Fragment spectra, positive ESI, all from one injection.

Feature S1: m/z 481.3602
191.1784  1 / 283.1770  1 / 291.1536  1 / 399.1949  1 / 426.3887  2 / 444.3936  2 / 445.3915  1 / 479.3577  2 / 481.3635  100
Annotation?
Tentative composition C30H50NaO3+. This ion alone may not settle the call. Elutes at 533 s.

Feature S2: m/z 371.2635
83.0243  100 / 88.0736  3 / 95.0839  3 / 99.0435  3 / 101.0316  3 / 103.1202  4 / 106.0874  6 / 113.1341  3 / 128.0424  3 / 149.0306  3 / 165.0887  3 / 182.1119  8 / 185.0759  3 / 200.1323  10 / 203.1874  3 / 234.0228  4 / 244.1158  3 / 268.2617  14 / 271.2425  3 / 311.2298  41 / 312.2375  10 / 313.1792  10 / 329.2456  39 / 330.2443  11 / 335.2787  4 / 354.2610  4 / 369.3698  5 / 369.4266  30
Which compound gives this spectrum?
Fragments with one fitting formula: 106.0874 C4H12NO2+, 83.0243 C3H3N2O+. No formula scored well. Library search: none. Elutes at 497 s.

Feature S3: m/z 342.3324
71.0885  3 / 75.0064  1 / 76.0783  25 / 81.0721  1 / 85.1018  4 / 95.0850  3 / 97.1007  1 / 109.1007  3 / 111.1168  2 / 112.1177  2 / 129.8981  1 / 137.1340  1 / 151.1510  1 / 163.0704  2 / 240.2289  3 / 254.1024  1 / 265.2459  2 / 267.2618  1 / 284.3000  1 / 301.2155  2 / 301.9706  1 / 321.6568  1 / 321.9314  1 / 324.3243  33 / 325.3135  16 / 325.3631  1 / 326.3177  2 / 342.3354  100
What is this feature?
Tentative composition C21H44NO2+. A better scan would help confirm this. Elutes at 538 s.

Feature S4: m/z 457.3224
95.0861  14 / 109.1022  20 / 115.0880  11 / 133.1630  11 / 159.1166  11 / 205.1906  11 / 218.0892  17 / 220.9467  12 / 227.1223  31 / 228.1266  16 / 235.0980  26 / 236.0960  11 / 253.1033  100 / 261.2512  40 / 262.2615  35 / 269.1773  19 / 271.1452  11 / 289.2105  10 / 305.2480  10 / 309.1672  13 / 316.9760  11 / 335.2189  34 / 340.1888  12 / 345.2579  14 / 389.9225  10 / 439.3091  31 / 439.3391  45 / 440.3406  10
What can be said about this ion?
Mass differences fit H2O to 439.3091. Fragments with one fitting formula: 115.0880 C5H11N2O+, 109.1022 C8H13+, 95.0861 C7H11+. No formula scored well. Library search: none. Elutes at 510 s.

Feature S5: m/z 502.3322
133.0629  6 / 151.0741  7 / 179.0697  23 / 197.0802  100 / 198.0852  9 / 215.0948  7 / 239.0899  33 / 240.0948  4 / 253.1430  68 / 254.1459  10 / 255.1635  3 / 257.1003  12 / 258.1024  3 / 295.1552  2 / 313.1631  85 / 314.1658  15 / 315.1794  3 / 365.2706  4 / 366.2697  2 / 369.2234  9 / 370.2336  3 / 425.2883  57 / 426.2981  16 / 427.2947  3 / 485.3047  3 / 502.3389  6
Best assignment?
Ranked ion formulas (unconfirmed): C25H48N3O5S+ (score 0.17, explains 100%); C24H49NNaO8+ (score 0.12, explains 100%). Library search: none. Elutes at 502 s.

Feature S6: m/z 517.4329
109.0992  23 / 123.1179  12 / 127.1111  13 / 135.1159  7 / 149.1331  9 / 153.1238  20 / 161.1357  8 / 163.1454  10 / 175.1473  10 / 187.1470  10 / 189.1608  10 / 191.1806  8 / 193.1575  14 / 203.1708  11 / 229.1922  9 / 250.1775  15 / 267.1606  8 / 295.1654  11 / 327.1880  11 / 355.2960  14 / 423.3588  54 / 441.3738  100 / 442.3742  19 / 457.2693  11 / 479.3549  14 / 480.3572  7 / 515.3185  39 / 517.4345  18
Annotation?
Tentative composition C32H57N2O3+. This ion alone may not settle the call. Elutes at 537 s.
Annotated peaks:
- 517.4345: C32H57N2O3+ (precursor)
- 441.3738: C30H49O2+ (C2H8N2O lost)
- 250.1775: C15H24NO2+
- 193.1575: C13H21O+
- 191.1806: C14H23+
- 189.1608: C9H21N2O2+
- 187.1470: C14H19+
- 175.1473: C13H19+
- 163.1454: C7H19N2O2+
- 149.1331: C11H17+
- 135.1159: C10H15+
- 127.1111: C8H15O+
- 123.1179: C9H15+
- 109.0992: C8H13+

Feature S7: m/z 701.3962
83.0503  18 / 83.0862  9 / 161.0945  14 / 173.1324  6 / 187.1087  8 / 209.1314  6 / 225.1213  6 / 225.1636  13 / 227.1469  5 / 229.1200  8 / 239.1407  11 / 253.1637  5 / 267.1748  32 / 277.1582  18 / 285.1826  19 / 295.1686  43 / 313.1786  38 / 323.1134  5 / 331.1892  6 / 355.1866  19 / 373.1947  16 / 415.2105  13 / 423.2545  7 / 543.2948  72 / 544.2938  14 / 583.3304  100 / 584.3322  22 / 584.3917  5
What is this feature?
Tentative composition C38H57N2O10+. This ion alone may not settle the call. Elutes at 522 s.
Annotated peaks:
- 584.3917: C35H54NO6+
- 544.2938: C30H42NO8+
- 295.1686: C20H23O2+
- 277.1582: C20H21O+
- 267.1748: C19H23O+
- 253.1637: C11H25O6+
- 225.1636: C17H21+
- 225.1213: C11H17N2O3+
- 209.1314: C16H17+
- 187.1087: C8H15N2O3+
- 173.1324: C13H17+
- 161.0945: C11H13O+
- 83.0862: C6H11+
- 83.0503: C5H7O+

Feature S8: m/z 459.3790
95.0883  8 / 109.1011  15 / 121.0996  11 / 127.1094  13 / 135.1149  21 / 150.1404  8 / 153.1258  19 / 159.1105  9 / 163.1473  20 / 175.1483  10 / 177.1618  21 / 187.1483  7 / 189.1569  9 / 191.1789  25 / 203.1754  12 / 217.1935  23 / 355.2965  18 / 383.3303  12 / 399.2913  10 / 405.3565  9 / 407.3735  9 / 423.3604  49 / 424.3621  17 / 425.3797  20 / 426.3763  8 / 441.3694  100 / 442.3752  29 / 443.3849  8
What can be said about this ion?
Tentative composition C30H51O3+. Elutes at 536 s.
Annotated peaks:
- 441.3694: C30H49O2+ (H2O lost)
- 423.3604: C30H47O+ (2 H2O lost)
- 383.3303: C27H43O+ (C3H8O2 lost)
- 355.2965: C25H39O+
- 217.1935: C16H25+
- 191.1789: C14H23+
- 187.1483: C14H19+
- 177.1618: C13H21+
- 175.1483: C13H19+
- 163.1473: C12H19+
- 153.1258: C10H17O+
- 135.1149: C10H15+
- 121.0996: C9H13+
- 109.1011: C8H13+

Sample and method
Source given for the study: eudicotyledons
Instrument: Maxis II q-TOF
Study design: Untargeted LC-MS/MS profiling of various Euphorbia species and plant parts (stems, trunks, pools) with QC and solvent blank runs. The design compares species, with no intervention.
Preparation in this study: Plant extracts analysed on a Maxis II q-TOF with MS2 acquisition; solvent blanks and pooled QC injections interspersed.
Material: stem
Study: Various plant parts
